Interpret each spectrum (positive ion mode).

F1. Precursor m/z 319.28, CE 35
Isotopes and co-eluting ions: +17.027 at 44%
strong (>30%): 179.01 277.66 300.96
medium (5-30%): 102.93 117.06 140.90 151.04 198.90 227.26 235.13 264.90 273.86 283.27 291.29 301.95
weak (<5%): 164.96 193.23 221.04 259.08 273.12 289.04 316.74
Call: Best ion formula, uncertain: C18H39O4+. The call may need more than this one scan. Retention 26.1 min.

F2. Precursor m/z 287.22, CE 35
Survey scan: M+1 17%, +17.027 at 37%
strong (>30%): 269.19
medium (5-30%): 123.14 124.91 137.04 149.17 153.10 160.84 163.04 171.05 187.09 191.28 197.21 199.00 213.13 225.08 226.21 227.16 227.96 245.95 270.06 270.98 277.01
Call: Best ion formula, uncertain: C16H31O4+. The call may need more than this one scan. Retention 26.2 min.

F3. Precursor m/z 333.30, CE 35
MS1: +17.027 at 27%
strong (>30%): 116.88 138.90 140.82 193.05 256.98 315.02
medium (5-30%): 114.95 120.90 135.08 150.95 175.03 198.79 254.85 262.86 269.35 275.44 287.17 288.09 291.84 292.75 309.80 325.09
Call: Best ion formula, uncertain: C19H41O4+. The call may need more than this one scan. Retention 26.2 min.

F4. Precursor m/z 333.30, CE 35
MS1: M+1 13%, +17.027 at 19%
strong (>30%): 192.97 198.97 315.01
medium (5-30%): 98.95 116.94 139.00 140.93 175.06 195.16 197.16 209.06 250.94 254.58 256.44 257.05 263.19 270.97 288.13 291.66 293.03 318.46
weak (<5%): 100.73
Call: Best ion formula, uncertain: C19H41O4+. The call may need more than this one scan. Retention 26.3 min.

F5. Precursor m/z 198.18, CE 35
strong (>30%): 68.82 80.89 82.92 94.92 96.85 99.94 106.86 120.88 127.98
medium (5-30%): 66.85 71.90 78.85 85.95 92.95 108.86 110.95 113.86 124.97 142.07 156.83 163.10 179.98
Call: Best ion formula, uncertain: C12H24NO+. The call may need more than this one scan. Retention 26.3 min.

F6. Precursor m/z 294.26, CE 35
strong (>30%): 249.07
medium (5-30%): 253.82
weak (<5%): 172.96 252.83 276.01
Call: Best ion formula, uncertain: C15H36NO4+. The call may need more than this one scan. Retention 26.6 min.

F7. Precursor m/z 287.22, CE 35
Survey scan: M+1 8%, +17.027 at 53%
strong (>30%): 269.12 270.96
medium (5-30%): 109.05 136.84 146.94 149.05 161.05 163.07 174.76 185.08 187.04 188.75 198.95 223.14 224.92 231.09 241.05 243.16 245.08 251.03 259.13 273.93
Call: Best ion formula, uncertain: C16H31O4+. The call may need more than this one scan. Retention 26.6 min.

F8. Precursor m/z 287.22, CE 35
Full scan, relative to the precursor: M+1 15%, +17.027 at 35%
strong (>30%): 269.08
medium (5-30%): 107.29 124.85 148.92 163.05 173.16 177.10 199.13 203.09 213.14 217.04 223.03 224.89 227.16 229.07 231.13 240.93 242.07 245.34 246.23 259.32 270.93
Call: Best ion formula, uncertain: C16H31O4+. The call may need more than this one scan. Retention 26.6 min.

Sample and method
MS platform: LTQ-FT (Thermo Fisher Scientific)
Sample metadata: blank or medium control
Dataset: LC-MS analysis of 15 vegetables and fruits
